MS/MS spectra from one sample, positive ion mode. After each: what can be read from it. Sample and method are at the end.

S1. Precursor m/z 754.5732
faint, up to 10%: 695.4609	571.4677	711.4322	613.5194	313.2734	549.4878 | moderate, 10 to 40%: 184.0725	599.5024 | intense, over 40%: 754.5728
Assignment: Tentative composition C43H81NO7P+. RT = 6.4 min.
Annotated peaks: 754.5728 = precursor; 613.5194 = C40H69O4+; 599.5024 = C39H67O4+; 571.4677 = C37H63O4+; 184.0725 = C5H15NO4P+

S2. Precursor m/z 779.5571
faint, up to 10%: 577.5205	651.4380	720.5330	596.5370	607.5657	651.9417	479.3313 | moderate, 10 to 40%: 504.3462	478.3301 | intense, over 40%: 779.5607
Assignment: Tentative composition C40H80N2O10P+. This ion alone may not settle the call. RT = 6.8 min.
Annotated peaks: 779.5607 = precursor; 504.3462 = C26H51NO6P+; 478.3301 = C24H49NO6P+

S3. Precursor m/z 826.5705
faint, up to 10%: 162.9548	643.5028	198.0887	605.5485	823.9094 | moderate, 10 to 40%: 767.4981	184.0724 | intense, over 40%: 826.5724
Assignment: Probably PC 36:1, C44H86NO8P, as [M+K]+. This ion alone may not settle the call. RT = 7.5 min.
Annotated peaks: 826.5724 = precursor; 767.4981 = C41H77KO8P+ (loss of C3H9N); 162.9548 = C2H5KO4P+

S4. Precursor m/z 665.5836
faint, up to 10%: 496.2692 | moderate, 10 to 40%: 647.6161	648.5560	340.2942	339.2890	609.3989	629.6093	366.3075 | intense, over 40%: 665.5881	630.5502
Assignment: Mass differences fit NH3 to 648.5560, H2O + NH3 to 630.5502, HCl to 629.6093. No formula scored well. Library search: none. RT = 8.2 min

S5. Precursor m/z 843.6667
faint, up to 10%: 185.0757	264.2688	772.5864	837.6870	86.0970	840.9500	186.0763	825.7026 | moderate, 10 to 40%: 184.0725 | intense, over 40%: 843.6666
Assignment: Probably PC 40:2, C48H92NO8P, as [M+H]+. What was isolated is the M+1 isotope of that ion. RT = 8.4 min

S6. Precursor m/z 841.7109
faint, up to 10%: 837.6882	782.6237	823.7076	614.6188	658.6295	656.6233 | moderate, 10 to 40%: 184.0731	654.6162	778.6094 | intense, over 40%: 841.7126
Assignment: Tentatively the lipid SM 44:2;O2 (C49H97N2O6P, [M+H]+). RT = 8.4 min

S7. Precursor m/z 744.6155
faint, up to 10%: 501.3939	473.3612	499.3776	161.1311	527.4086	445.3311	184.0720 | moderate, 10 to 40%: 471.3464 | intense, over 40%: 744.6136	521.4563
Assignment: Tentative composition C46H82NO6+. RT = 8.9 min.
Annotated peaks: 744.6136 = precursor; 527.4086 = C34H55O4+; 521.4563 = C33H61O4+; 501.3939 = C32H53O4+; 499.3776 = C32H51O4+; 473.3612 = C30H49O4+; 471.3464 = C30H47O4+; 161.1311 = C12H17+

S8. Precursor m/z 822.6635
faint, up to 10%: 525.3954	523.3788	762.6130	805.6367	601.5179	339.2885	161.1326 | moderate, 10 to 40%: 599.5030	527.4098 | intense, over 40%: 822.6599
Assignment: Ion C52H88NO6+, likely [M+NH4]+ of C52H84O6; structure open. RT = 9.2 min.
Annotated peaks: 822.6599 = precursor; 805.6367 = C52H85O6+ (loss of NH3); 601.5179 = C39H69O4+; 599.5030 = C39H67O4+; 527.4098 = C34H55O4+; 525.3954 = C34H53O4+; 523.3788 = C34H51O4+; 339.2885 = C21H39O3+; 161.1326 = C12H17+

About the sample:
Organism or sample type: Homo sapiens
Preparation in this study: Serum lipid extraction.
Method: LC-QTOF positive mode
Clinical group: benign multiple sclerosis
Material: serum
Project: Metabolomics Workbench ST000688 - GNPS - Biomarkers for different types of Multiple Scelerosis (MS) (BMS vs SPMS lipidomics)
